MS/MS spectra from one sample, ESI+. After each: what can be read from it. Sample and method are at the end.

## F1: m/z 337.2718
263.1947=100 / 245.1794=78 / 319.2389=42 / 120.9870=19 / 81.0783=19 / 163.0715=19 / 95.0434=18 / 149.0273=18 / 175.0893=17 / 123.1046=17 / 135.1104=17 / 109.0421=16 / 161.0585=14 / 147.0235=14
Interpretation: Best ion formula, uncertain: C21H37O3+. Much of the strong signal is not assigned to this ion. RT 22.3 min.

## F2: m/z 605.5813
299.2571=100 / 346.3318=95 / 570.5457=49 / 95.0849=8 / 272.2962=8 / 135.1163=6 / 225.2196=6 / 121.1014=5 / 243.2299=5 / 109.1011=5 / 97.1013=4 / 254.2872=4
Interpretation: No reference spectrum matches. No formula scored well. Mass differences fit H2O + NH3 to 570.5457. Low-mass fragments fit 135.1163 C10H15+, 121.1014 C9H13+, 95.0849 C7H11+. RT 22.4 min.

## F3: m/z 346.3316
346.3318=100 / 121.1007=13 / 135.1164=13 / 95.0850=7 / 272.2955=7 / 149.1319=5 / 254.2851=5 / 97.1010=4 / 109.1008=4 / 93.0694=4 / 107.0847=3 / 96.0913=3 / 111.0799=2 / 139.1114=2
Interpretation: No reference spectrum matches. No formula scored well. Low-mass fragments fit 139.1114 C9H15O+, 135.1164 C10H15+, 121.1007 C9H13+, 111.0799 C7H11O+, 109.1008 C8H13+, 107.0847 C8H11+, 97.1010 C7H13+, 95.0850 C7H11+, 93.0694 C7H9+. RT 22.6 min.

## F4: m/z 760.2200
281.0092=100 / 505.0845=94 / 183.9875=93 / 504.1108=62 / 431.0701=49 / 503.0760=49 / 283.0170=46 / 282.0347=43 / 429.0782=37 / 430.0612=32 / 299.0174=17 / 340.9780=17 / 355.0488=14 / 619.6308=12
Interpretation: Likely siloxane background ion. This scan alone may not settle the call. Estimated probability 0.93. RT 22.6 min.

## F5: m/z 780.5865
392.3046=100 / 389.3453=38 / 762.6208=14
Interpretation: Best ion formula, uncertain: C45H83NO7P+. Estimated probability 0.68. RT 22.7 min.

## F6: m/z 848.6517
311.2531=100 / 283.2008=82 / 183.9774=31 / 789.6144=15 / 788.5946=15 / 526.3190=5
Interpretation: Best ion formula, uncertain: C50H91NO7P+. This scan alone may not settle the call. RT 22.7 min.

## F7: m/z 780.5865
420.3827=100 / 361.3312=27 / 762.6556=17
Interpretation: Probably PE 40:3, C45H84NO8P, as [M+H-H2O]+. Estimated probability 0.78. RT 22.9 min.
Peaks:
- m/z 420.3827 C27H50NO2+
- m/z 361.3312 C21H45O4+

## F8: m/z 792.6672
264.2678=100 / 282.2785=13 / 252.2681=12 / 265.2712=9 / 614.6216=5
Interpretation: Probably HexCer 42:2;O2, C48H91NO8, as [M+H-H2O]+. Estimated probability 0.82. RT 23.3 min.
Peaks:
- m/z 614.6216 C42H80NO+
- m/z 282.2785 C18H36NO+
- m/z 264.2678 C18H34N+
- m/z 252.2681 C17H34N+

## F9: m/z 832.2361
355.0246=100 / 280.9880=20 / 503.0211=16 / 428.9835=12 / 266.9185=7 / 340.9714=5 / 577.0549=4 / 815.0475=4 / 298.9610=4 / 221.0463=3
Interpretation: Likely siloxane background ion. This scan alone may not settle the call. Estimated probability 0.93. RT 23.4 min.

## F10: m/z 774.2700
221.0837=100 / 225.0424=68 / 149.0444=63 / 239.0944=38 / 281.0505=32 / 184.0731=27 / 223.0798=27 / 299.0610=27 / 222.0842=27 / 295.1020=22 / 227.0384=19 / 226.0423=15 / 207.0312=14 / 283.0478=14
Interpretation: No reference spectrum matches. No formula scored well. Low-mass fragments fit 149.0444 C5H9O5+. RT 23.8 min.

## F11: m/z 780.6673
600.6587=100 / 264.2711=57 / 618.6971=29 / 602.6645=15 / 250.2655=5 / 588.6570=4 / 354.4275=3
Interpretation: Best ion formula, uncertain: C47H90NO7+. RT 23.8 min.

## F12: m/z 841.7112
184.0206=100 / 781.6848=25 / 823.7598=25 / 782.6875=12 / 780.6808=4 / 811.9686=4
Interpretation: Best ion formula, uncertain: C49H98N2O6P+. This scan alone may not settle the call. Much of the strong signal is not assigned to this ion. RT 24.0 min.

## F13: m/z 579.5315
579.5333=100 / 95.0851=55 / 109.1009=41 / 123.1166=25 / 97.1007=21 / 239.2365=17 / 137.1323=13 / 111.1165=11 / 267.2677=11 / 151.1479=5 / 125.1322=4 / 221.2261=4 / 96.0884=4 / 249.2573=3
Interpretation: Best ion formula, uncertain: C37H71O4+. RT 24.0 min.
Peaks:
- m/z 579.5333 C37H71O4+ precursor
- m/z 267.2677 C18H35O+
- m/z 249.2573 C18H33+
- m/z 239.2365 C16H31O+
- m/z 221.2261 C16H29+
- m/z 151.1479 C11H19+
- m/z 137.1323 C10H17+
- m/z 125.1322 C9H17+
- m/z 123.1166 C9H15+
- m/z 111.1165 C8H15+
- m/z 109.1009 C8H13+
- m/z 97.1007 C7H13+
- m/z 95.0851 C7H11+

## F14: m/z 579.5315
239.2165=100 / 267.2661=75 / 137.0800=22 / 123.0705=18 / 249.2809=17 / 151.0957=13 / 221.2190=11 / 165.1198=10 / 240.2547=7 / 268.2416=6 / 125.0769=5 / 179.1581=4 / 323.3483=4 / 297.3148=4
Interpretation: Best ion formula, uncertain: C37H71O4+. RT 24.0 min.

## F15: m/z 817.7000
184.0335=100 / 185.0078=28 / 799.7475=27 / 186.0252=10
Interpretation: Best ion formula, uncertain: C47H96N2O6P+. What was isolated is the M+2 isotope of that ion. RT 24.0 min.

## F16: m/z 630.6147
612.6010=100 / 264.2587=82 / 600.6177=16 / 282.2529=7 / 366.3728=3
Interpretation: Composition C42H80NO2+; not identified further. This scan alone may not settle the call. RT 24.2 min.

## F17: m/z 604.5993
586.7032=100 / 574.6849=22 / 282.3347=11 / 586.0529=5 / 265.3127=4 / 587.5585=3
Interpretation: Composition C40H78NO2+; not identified further. This scan alone may not settle the call. Much of the strong signal is not assigned to this ion. RT 24.3 min.

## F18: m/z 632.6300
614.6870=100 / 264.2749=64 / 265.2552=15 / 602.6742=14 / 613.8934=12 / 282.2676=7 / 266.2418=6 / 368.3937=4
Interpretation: Composition C42H82NO2+; not identified further. This scan alone may not settle the call. Much of the strong signal is not assigned to this ion. RT 24.3 min.

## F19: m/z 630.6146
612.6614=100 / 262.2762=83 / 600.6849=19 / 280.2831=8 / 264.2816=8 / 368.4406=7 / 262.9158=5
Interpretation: Composition C42H80NO2+; not identified further. This scan alone may not settle the call. Much of the strong signal is not assigned to this ion. RT 24.4 min.

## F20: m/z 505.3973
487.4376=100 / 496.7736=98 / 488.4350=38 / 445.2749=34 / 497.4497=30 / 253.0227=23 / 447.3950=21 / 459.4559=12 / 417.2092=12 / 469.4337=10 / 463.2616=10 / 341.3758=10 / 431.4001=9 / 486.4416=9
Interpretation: Best ion formula, uncertain: C30H53N2O4+. This scan alone may not settle the call. RT 24.8 min.

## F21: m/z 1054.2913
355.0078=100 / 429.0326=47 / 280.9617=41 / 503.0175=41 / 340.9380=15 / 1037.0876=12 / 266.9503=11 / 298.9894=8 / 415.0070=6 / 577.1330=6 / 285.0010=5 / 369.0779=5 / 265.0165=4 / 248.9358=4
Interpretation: Likely siloxane background ion. This scan alone may not settle the call. Estimated probability 0.93. RT 25.0 min.

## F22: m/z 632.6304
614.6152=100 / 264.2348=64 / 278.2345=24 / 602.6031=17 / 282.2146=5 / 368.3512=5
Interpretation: Composition C42H82NO2+; not identified further. This scan alone may not settle the call. RT 25.0 min.

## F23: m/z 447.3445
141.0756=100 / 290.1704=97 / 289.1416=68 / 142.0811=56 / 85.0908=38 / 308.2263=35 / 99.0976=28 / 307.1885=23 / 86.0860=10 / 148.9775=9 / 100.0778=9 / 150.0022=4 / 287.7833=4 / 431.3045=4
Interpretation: Best ion formula, uncertain: C28H47O4+. Much of the strong signal is not assigned to this ion. RT 25.1 min.

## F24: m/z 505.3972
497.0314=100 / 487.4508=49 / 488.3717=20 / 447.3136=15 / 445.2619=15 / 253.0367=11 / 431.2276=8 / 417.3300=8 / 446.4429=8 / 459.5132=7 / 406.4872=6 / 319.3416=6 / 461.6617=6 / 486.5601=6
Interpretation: Best ion formula, uncertain: C30H53N2O4+. RT 25.2 min.

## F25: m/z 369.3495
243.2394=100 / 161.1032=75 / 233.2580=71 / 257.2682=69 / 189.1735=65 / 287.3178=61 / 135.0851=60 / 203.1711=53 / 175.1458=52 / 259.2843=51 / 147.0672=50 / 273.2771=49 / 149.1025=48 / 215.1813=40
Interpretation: Composition C27H45+; not identified further. This scan alone may not settle the call. Much of the strong signal is not assigned to this ion. RT 25.3 min.

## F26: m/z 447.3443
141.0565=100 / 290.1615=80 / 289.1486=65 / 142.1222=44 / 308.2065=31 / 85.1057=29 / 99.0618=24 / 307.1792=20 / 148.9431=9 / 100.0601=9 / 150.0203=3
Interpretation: Best ion formula, uncertain: C28H47O4+. This scan alone may not settle the call. Much of the strong signal is not assigned to this ion. RT 25.3 min.

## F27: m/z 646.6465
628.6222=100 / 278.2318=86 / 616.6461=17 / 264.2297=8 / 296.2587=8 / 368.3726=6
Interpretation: Composition C43H84NO2+; not identified further. This scan alone may not settle the call. Much of the strong signal is not assigned to this ion. RT 25.3 min.

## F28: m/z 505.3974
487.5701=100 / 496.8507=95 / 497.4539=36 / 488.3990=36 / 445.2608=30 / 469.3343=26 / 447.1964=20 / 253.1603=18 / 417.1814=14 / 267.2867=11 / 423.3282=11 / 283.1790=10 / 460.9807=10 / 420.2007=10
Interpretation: Composition C30H53N2O4+; not identified further. This scan alone may not settle the call. RT 25.4 min.

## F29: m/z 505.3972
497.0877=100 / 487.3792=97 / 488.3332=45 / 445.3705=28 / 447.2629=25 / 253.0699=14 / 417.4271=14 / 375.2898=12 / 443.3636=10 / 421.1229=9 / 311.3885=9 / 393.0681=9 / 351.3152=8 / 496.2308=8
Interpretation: Best ion formula, uncertain: C30H53N2O4+. This scan alone may not settle the call. RT 25.6 min.

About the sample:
Organism: Homo sapiens
Mass spectrometer: LTQ Velos ETD
Material: blood plasma
Method: LC-MS/MS lipidomics, positive mode
Clinical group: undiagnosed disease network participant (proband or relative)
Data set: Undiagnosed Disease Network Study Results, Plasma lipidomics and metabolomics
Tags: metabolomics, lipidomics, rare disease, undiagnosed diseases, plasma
